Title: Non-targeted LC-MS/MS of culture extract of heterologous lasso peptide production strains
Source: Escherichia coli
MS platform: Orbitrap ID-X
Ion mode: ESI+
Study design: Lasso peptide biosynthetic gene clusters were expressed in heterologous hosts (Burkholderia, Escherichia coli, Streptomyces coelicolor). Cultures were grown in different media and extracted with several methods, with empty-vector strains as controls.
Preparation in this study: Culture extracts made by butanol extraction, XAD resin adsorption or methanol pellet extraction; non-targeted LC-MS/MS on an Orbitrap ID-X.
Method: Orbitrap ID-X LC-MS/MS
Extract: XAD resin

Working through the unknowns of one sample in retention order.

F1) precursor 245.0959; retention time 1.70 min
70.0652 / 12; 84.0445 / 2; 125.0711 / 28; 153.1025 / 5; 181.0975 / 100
Tentatively Cyclo(L-Pro-OMet), C[S+]([O-])CCC1NC(=O)C2CCCN2C1=O or a related isomer (C10H16N2O3S, [M+H]+). Likely class: Carboxylic acids and derivatives. Confidence 0.66.
Structure candidates for C10H16N2O3S [M+H]+, most likely first: Cyclo(L-Pro-OMet), C[S+]([O-])CCC1NC(=O)C2CCCN2C1=O, p=66%; other, p=34%

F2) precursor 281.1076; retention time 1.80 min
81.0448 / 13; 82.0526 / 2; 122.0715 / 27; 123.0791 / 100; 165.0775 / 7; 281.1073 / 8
[M+H]+ of C12H16N4O2S; best candidate, uncertain: Cc1ncc(Cn2c(C)c(CCO)sc2=O)c(N)n1. Confidence 0.66.
Structure candidates for C12H16N4O2S [M+H]+, most likely first: Cc1ncc(Cn2c(C)c(CCO)sc2=O)c(N)n1, p=66%; other, p=34%

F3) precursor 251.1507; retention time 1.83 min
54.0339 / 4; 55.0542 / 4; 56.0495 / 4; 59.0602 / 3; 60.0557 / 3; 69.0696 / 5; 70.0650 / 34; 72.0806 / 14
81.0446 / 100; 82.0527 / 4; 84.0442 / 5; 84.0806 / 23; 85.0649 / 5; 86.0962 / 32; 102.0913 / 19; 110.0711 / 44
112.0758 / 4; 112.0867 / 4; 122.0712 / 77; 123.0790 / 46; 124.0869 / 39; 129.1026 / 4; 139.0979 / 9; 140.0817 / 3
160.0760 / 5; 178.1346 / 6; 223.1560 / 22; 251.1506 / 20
Mass differences fit CO to 223.1560. C12H19N4O2+; most likely C12H18N4O2 as [M+H]+. No structure assigned. Confidence 0.72.
Structure candidates for C12H18N4O2 [M+H]+, most likely first: CC(=CCCO)N(C=O)Cc1cnc(C)nc1N, p=16%; other, p=84%

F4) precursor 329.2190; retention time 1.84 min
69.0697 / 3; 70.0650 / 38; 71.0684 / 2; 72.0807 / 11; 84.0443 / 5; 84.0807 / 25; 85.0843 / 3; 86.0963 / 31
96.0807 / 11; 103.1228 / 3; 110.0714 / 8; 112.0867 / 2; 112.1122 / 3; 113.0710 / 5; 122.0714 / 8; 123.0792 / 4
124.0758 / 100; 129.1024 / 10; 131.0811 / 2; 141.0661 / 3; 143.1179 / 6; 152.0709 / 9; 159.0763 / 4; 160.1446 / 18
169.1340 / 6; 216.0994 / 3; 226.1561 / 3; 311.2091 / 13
Mass differences fit H2O to 311.2091. C15H29N4O4+; most likely C15H28N4O4 as [M+H]+. No structure assigned. Confidence 0.85.

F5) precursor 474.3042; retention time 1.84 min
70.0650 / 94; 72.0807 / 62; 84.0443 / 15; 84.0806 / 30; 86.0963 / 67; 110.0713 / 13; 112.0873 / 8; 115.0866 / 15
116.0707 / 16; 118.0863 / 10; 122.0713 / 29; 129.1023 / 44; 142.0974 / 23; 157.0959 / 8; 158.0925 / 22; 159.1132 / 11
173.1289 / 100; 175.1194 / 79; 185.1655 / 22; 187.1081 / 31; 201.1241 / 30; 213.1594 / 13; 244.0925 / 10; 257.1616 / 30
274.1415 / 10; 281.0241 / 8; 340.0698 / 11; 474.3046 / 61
Best ion formula, uncertain: C20H40N7O6+. This ion alone may not settle the call. Confidence 0.65.

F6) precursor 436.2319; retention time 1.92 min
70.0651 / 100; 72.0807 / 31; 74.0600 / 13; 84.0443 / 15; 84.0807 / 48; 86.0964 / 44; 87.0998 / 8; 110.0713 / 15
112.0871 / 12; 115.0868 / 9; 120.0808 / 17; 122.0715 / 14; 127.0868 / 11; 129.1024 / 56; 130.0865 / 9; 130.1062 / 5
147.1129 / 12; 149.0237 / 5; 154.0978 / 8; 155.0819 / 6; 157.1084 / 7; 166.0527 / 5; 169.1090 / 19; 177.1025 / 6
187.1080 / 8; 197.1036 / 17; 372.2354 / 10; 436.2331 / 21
C19H30N7O5+; most likely C19H29N7O5 as [M+H]+. No structure assigned. A better scan would help confirm this. Confidence 0.80.

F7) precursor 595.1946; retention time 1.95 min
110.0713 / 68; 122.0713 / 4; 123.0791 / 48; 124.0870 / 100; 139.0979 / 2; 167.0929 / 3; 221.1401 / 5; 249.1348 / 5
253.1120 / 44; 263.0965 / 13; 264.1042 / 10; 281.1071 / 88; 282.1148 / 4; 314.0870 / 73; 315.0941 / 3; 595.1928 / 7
Fragments with one fitting formula: 124.0870 C6H10N3+, 110.0713 C5H8N3+. Possible markers: 110.0713 (histidine immonium).

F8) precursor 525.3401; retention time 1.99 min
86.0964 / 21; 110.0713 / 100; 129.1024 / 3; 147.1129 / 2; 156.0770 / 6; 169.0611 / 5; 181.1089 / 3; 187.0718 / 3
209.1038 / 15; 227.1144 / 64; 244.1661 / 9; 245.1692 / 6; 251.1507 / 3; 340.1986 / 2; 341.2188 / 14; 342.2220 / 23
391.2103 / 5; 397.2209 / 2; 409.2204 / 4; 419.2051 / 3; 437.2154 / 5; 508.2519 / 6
Best ion formula, uncertain: C25H45N6O6+. Confidence 0.50.

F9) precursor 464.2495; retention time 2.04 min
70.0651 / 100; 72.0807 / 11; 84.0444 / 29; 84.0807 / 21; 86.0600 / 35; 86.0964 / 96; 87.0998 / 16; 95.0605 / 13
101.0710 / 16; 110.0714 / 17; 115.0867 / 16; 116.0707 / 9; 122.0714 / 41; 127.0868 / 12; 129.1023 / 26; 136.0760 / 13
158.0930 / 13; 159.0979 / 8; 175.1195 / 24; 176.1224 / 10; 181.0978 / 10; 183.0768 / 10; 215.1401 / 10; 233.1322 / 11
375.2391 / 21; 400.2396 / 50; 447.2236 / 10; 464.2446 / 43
Mass differences fit NH3 to 447.2236. C20H35N5NaO6+; most likely C20H35N5O6 as [M+Na]+. No structure assigned. A better scan would help confirm this. Confidence 0.85.
Structure candidates for C20H35N5O6 [M+Na]+, most likely first: CC(C)CC(N)C(=O)NC(C(=O)N1CCCC1C(=O)NC(CC(N)=O)C(=O)O)C(C)C (in silico), p=10%; other, p=90%

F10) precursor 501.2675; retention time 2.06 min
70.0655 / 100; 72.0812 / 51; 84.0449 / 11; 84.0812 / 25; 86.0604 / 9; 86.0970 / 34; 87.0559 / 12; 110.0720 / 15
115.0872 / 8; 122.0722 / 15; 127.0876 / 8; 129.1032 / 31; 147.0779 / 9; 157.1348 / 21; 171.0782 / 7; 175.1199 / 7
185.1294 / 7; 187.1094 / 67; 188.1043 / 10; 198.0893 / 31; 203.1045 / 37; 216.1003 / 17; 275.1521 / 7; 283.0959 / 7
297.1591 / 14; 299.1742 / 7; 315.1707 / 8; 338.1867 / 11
C21H37N6O8+; most likely C21H36N6O8 as [M+H]+. No structure assigned. Likely class: Polypeptides. A better scan would help confirm this. Confidence 0.92.

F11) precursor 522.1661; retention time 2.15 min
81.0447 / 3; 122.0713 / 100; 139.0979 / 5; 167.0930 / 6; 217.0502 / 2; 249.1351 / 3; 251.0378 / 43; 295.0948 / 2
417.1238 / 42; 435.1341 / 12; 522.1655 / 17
Fragments with one fitting formula: 167.0930 C7H11N4O+, 139.0979 C6H11N4+, 122.0713 C6H8N3+. Candidate ion formulas, none certain: C22H28N5O8S+, score 0.18.

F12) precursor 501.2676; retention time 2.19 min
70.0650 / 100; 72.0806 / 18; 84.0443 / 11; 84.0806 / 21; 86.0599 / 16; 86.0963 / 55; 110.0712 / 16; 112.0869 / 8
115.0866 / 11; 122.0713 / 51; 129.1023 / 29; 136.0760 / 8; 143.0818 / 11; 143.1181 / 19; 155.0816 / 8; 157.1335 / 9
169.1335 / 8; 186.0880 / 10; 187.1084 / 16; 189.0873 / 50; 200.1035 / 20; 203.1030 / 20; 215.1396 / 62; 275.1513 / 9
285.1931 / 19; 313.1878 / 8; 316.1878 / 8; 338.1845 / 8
C21H37N6O8+; most likely C21H36N6O8 as [M+H]+. No structure assigned. A better scan would help confirm this. Confidence 0.80.

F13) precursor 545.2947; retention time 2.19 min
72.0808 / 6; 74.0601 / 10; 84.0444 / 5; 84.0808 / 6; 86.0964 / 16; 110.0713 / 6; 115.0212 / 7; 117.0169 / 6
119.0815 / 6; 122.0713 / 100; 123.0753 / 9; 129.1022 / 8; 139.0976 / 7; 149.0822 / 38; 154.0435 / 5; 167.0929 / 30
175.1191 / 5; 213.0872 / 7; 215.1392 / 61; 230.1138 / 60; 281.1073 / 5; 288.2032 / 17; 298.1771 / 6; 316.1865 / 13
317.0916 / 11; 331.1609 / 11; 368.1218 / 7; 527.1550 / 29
C23H41N6O9+; most likely C23H40N6O9 as [M+H]+. No structure assigned. A better scan would help confirm this. Confidence 0.89.

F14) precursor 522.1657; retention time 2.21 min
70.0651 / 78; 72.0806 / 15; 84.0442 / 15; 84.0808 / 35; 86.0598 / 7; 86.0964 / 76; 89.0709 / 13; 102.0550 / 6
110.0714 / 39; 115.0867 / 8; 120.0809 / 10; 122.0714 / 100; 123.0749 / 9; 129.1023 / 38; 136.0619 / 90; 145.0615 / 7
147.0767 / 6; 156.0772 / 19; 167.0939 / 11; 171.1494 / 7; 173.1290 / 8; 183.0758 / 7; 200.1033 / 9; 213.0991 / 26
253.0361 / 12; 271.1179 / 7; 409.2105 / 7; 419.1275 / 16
Fragments with one fitting formula: 156.0772 C6H10N3O2+, 136.0619 C5H6N5+, 129.1023 C6H13N2O+, 122.0714 C6H8N3+, 110.0714 C5H8N3+, 86.0964 C5H12N+, 84.0808 C5H10N+, 70.0651 C4H8N+. Possible markers: 136.0619 (protonated adenine), 110.0714 (histidine immonium), 86.0964 (leucine or isoleucine immonium).

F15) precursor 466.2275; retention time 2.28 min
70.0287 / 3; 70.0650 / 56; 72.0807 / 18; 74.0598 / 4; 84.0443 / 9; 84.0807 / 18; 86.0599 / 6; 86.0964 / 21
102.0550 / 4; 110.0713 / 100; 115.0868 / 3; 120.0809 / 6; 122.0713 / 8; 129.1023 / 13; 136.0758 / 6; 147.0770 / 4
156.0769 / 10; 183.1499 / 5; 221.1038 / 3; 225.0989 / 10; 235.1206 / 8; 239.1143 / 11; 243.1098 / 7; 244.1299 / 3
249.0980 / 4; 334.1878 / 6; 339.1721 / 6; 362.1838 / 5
C19H33N5NaO7+; most likely C19H33N5O7 as [M+Na]+. No structure assigned. A better scan would help confirm this. Confidence 0.88.

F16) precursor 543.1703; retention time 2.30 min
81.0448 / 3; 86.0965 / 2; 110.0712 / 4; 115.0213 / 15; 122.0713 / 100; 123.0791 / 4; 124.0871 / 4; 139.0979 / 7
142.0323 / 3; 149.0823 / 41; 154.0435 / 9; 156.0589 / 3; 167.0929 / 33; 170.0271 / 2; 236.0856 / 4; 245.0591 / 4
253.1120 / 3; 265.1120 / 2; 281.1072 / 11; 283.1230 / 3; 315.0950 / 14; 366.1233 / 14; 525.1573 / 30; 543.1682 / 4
Mass differences fit H2O to 525.1573. Fragments with one fitting formula: 167.0929 C7H11N4O+, 149.0823 C7H9N4+, 139.0979 C6H11N4+, 122.0713 C6H8N3+. Candidate ion formulas, none certain: C29H27N4O5S+, score 0.21.

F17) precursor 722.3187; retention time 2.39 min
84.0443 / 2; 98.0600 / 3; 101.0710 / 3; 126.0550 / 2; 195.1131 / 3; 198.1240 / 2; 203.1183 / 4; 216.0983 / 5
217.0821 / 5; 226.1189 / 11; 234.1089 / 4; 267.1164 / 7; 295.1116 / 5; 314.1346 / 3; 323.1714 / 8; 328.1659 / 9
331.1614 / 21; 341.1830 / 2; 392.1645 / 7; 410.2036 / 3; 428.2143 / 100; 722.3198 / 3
Best ion formula, uncertain: C32H48N7O10S+. Confidence 0.67.
Structure candidates for C32H47N7O10S [M+H]+, most likely first: CS(=O)CCC(N)C(=O)NC(Cc1ccccc1)C(=O)N1CCCC1C(=O)N1CCCC1C(=O)NC(CCC(N)=O)C(=O)NC(CO)C(=O)O (in silico), p=10%; other, p=90%

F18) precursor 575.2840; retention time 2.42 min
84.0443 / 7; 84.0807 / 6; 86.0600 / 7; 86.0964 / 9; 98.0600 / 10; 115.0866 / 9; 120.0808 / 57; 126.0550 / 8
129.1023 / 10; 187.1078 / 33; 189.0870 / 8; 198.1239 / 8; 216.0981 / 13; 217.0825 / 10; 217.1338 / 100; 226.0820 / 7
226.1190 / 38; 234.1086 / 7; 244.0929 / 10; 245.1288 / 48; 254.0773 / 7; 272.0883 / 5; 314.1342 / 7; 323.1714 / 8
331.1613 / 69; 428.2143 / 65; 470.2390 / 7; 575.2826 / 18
[M+H]+ of C27H38N6O8; probably NC(=O)CCC(NC(=O)C1CCCN1C(=O)C1CCCN1C(=O)C(N)Cc1ccccc1)C(=O)NC(CO)C(=O)O or a near isomer. Likely class: Polypeptides. Confidence 0.77.
Structure candidates for C27H38N6O8 [M+H]+, most likely first: NC(=O)CCC(NC(=O)C1CCCN1C(=O)C1CCCN1C(=O)C(N)Cc1ccccc1)C(=O)NC(CO)C(=O)O, p=77%; other, p=23%

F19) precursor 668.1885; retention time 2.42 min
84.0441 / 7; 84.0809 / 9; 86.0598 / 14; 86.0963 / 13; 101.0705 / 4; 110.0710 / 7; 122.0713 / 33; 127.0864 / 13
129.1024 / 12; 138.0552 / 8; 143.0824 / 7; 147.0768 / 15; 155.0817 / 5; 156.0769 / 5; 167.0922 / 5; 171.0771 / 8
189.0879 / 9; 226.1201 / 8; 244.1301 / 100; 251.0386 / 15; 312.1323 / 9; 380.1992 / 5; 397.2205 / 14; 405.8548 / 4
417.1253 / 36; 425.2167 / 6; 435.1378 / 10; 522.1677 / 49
Fragments with one fitting formula: 147.0768 C5H11N2O3+, 138.0552 C7H8NO2+, 129.1024 C6H13N2O+, 127.0864 C6H11N2O+, 122.0713 C6H8N3+, 86.0963 C5H12N+, 86.0598 C4H8NO+, 84.0809 C5H10N+.
